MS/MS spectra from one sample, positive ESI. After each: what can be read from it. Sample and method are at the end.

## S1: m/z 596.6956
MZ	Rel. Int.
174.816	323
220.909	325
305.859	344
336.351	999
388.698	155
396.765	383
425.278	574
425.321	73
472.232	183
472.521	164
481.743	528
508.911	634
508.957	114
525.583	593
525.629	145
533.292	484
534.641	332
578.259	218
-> Likely inorganic or metal-containing ion. Eluted at 23.3 min.

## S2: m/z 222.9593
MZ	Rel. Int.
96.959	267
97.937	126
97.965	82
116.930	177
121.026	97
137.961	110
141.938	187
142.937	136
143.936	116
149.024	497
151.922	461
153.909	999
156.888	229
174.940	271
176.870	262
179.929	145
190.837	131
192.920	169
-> Likely inorganic or metal-containing ion. Eluted at 23.3 min.

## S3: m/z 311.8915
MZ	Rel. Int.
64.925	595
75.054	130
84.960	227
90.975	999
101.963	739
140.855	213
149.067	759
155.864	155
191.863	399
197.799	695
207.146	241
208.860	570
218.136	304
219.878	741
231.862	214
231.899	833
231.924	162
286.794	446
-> Likely inorganic or metal-containing ion. Eluted at 23.3 min.

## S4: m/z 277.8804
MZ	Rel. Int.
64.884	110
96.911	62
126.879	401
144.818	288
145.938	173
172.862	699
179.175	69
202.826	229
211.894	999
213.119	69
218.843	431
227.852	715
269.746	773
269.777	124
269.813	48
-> Likely inorganic or metal-containing ion. Eluted at 23.3 min.

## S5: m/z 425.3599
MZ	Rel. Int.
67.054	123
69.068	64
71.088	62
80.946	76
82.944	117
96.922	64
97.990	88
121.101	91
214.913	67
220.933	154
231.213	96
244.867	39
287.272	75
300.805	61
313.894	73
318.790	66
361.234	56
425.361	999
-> Low-mass fragments fit 121.101 C9H13+, 67.054 C5H7+. Formula: undetermined. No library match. Eluted at 22.6 min.

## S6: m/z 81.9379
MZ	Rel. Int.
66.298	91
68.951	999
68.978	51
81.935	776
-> Likely inorganic or metal-containing ion. A better scan would help confirm this. Eluted at 23.2 min.

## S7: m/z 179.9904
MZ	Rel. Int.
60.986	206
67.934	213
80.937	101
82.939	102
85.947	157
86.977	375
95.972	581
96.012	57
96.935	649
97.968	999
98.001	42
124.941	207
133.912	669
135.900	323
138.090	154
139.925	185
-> Likely inorganic or metal-containing ion. Eluted at 23.2 min.

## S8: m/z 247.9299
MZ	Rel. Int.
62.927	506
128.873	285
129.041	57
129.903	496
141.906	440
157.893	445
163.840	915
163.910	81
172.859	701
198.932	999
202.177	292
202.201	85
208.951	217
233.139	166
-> Likely inorganic or metal-containing ion. Eluted at 23.1 min.

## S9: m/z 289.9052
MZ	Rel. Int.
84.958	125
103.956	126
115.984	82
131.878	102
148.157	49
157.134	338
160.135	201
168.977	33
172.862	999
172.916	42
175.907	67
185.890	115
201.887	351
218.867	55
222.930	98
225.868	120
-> Likely inorganic or metal-containing ion. Eluted at 23.1 min.

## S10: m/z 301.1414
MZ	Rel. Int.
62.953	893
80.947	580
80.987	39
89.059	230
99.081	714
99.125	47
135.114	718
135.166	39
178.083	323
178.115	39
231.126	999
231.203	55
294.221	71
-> Low-mass fragments fit 99.081 C6H11O+, 89.059 C4H9O2+. Possible markers: 89.059 (polyethylene glycol unit). Formula: undetermined. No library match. Eluted at 22.6 min.

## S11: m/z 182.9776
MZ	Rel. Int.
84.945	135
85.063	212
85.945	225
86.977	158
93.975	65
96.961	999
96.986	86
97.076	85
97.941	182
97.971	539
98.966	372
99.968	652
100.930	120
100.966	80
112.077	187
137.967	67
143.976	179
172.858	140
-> Likely inorganic or metal-containing ion. Eluted at 23.2 min.

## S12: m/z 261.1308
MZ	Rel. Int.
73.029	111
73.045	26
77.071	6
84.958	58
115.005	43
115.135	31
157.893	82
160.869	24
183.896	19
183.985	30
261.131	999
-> Low-mass fragments fit 77.071 C2H9N2O+. Formula: undetermined. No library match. Eluted at 23.0 min.

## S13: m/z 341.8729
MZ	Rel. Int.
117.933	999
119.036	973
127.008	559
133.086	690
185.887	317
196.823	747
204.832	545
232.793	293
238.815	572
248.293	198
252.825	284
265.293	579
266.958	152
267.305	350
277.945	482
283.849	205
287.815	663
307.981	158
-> Likely inorganic or metal-containing ion. Eluted at 23.4 min.

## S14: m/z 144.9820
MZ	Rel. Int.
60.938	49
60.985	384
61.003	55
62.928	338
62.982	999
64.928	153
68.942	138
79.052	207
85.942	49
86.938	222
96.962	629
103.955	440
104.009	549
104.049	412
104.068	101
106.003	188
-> Likely inorganic or metal-containing ion. A better scan would help confirm this. Eluted at 23.2 min.

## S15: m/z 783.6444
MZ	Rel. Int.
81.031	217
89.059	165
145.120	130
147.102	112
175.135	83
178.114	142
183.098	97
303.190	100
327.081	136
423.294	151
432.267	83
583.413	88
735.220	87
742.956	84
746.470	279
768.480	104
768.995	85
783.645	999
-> Low-mass fragments fit 147.102 C7H15O3+, 89.059 C4H9O2+. Possible markers: 89.059 (polyethylene glycol unit). Formula: undetermined. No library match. Eluted at 22.5 min.

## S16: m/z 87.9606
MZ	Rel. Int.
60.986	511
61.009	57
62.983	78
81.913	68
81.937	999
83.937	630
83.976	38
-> Likely inorganic or metal-containing ion. Eluted at 23.3 min.

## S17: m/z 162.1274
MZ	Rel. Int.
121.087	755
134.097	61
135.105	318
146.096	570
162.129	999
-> Likely formula C11H15N ([M+H]+, ion C11H16N+). Eluted at 22.4 min.
Chance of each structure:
  5,6,7,8-Tetrahydro-2,4-dimethylquinoline, Cc1cc(C)c2c(n1)CCCC2 as [M+H]+: 28%
  1-ethyl-5,6,7,8-tetrahydroquinolin-1-ium, CC[n+]1cccc2c1CCCC2 as [M]+: 8%
  something else: 64%

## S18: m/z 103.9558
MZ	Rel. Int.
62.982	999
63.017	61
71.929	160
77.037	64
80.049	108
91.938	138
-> Likely inorganic or metal-containing ion. A better scan would help confirm this. Eluted at 23.3 min.

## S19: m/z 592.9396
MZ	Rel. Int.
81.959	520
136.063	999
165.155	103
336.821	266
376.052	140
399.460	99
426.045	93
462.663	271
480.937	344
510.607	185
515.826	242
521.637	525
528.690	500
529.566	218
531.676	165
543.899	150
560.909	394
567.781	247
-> Likely inorganic or metal-containing ion. Eluted at 23.3 min.

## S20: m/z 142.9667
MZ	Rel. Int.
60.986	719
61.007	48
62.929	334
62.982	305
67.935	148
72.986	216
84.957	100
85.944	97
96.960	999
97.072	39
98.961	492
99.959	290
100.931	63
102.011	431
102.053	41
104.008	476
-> Likely inorganic or metal-containing ion. Eluted at 23.2 min.

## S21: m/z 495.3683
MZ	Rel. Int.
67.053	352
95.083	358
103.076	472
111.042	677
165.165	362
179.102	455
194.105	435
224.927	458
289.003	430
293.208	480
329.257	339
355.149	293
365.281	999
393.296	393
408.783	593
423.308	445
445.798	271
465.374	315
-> Low-mass fragments fit 165.165 C12H21+, 103.076 C5H11O2+. Formula: undetermined. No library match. Eluted at 22.6 min.

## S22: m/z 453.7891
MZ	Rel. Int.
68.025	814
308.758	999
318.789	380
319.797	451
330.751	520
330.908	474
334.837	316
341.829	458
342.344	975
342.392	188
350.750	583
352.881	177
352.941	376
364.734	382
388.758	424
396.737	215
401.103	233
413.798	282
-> Likely inorganic or metal-containing ion. Eluted at 23.3 min.

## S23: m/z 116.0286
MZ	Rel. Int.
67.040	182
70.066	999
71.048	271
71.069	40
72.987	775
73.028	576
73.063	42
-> Formula: undetermined. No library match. Eluted at 23.1 min.

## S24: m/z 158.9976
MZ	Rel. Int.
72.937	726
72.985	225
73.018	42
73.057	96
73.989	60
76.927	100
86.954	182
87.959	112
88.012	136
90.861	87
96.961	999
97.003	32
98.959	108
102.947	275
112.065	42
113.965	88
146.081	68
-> Likely inorganic or metal-containing ion. Eluted at 23.0 min.

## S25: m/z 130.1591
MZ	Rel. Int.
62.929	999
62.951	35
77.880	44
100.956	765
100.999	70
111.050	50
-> Best ion formula, uncertain: C8H20N+. Some main peaks are unassigned, so the spectrum may be mixed. Eluted at 22.6 min.

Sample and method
Species: Homo sapiens
MS platform: 6540 Q-TOF LC/MS
This injection: time: 16 h; treatment: IL-12/IL-18 plus anti-CD3/CD28; material: MAIT cells (CD161+ TCR Va7.2+), intracellular extract
Project: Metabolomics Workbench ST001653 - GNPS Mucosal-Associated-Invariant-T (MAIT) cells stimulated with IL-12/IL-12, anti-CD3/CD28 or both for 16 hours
